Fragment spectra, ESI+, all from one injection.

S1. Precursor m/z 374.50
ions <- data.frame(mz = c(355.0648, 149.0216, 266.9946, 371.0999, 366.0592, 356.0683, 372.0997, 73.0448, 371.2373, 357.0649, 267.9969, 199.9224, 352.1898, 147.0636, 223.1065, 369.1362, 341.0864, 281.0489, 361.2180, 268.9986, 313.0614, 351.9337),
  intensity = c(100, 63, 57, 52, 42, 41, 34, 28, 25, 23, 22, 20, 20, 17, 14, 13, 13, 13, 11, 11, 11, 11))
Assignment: Likely siloxane background ion. RT 5.3 min.

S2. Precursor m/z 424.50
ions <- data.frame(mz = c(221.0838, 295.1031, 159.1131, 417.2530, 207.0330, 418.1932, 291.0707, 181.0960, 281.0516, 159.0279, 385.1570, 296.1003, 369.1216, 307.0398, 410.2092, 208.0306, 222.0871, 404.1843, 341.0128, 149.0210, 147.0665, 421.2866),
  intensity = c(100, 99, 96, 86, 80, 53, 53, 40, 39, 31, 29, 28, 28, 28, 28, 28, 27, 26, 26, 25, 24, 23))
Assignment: Likely siloxane background ion. This scan alone may not settle the call. RT 5.4 min.

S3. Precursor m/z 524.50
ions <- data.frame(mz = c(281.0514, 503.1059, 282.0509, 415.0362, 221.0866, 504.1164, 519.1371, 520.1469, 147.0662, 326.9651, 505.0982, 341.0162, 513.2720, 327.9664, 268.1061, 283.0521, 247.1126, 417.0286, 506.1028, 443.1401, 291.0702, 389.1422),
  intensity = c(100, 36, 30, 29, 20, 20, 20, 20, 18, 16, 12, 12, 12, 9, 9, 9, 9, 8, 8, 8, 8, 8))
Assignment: Likely siloxane background ion. RT 5.4 min.

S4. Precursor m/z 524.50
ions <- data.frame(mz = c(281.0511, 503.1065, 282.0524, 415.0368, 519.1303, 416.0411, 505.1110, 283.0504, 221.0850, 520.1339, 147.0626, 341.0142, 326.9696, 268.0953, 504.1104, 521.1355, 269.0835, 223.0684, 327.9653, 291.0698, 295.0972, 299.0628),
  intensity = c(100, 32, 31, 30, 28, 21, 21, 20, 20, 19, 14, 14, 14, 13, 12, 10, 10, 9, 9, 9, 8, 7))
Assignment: Likely siloxane background ion. RT 5.4 min.

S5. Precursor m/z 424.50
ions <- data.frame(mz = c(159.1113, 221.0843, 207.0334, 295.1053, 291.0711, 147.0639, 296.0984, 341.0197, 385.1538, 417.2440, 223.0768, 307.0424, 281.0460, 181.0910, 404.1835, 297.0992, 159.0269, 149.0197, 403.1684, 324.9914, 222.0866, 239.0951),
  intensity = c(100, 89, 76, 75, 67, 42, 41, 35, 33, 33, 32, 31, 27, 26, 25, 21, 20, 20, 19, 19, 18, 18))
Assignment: Likely siloxane background ion. This scan alone may not settle the call. RT 5.4 min.

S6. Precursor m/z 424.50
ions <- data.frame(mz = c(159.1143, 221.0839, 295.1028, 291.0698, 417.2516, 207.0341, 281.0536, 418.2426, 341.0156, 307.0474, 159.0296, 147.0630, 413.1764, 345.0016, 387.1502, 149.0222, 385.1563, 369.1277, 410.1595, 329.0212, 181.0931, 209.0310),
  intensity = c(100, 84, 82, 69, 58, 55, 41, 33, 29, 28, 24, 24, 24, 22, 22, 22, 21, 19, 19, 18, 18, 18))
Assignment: Likely siloxane background ion. This scan alone may not settle the call. RT 5.4 min.

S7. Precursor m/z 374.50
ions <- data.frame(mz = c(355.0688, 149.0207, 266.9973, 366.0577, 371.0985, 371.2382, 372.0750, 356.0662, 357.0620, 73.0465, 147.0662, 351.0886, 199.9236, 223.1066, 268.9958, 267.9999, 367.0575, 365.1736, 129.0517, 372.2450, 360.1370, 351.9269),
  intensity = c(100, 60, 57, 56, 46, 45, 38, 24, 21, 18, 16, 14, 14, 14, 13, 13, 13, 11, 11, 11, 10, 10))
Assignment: Likely siloxane background ion. This scan alone may not settle the call. RT 5.4 min.

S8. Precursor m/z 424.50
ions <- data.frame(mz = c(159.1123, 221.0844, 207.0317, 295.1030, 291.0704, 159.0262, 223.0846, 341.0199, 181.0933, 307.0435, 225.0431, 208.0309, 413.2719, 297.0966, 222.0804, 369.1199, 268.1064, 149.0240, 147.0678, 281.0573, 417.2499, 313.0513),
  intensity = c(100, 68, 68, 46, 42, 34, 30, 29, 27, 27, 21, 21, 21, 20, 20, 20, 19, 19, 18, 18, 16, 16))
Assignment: Likely siloxane background ion. This scan alone may not settle the call. RT 5.3 min.

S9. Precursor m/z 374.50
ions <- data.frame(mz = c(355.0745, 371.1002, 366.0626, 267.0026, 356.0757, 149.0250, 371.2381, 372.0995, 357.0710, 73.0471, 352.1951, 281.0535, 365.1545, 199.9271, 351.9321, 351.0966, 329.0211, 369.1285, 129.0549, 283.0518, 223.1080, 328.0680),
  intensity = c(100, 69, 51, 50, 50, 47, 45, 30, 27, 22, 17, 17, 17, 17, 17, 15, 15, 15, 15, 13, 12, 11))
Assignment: Likely siloxane background ion. This scan alone may not settle the call. RT 5.4 min.

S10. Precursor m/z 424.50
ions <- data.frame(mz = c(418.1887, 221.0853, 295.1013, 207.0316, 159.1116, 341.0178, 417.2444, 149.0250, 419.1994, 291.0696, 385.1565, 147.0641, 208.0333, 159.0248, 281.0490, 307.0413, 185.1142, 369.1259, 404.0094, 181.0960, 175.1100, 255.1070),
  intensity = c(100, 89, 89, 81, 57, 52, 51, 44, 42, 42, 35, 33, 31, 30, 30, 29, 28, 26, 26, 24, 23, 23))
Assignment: Likely siloxane background ion. This scan alone may not settle the call. RT 5.4 min.

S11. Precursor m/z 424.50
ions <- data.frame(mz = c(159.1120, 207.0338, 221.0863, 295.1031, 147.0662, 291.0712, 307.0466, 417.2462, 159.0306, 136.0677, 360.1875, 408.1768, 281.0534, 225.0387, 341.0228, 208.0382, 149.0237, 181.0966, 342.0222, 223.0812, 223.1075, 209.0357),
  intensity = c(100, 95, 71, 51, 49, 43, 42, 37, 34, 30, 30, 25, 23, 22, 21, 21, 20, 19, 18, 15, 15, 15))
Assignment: Likely siloxane background ion. This scan alone may not settle the call. RT 5.4 min.

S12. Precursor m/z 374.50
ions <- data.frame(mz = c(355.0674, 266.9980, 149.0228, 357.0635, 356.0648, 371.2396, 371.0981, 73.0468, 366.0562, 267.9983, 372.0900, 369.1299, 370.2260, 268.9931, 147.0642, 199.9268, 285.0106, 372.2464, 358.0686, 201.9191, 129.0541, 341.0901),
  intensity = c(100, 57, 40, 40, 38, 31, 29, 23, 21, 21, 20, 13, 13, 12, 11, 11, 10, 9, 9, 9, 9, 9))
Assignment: Likely siloxane background ion. This scan alone may not settle the call. RT 5.4 min.

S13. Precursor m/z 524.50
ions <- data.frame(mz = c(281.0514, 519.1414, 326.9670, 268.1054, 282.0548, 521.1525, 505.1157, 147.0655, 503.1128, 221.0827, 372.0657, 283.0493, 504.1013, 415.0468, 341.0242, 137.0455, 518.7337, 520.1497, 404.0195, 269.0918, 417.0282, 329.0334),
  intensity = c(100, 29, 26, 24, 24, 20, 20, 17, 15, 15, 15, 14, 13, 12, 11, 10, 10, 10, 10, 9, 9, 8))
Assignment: Likely siloxane background ion. This scan alone may not settle the call. RT 5.4 min.

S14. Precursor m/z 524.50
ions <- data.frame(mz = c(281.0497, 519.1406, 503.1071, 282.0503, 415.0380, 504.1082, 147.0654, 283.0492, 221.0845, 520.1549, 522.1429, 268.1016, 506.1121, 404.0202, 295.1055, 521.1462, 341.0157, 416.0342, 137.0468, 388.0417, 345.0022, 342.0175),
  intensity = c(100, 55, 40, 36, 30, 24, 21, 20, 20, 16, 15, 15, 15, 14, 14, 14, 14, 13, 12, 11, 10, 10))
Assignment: Likely siloxane background ion. RT 5.4 min.

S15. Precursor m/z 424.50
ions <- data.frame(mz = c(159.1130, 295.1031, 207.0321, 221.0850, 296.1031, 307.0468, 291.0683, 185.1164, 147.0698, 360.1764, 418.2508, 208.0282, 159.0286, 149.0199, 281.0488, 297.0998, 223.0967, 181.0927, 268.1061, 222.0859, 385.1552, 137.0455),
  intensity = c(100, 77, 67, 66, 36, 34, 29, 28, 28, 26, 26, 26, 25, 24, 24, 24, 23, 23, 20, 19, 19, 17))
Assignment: Likely siloxane background ion. This scan alone may not settle the call. RT 5.3 min.

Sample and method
Source: Homo sapiens
Acquired on: TripleTOF 5600+
Material: serum
Method: SWATH positive mode
Clinical group: NASH without carcinoma
Project: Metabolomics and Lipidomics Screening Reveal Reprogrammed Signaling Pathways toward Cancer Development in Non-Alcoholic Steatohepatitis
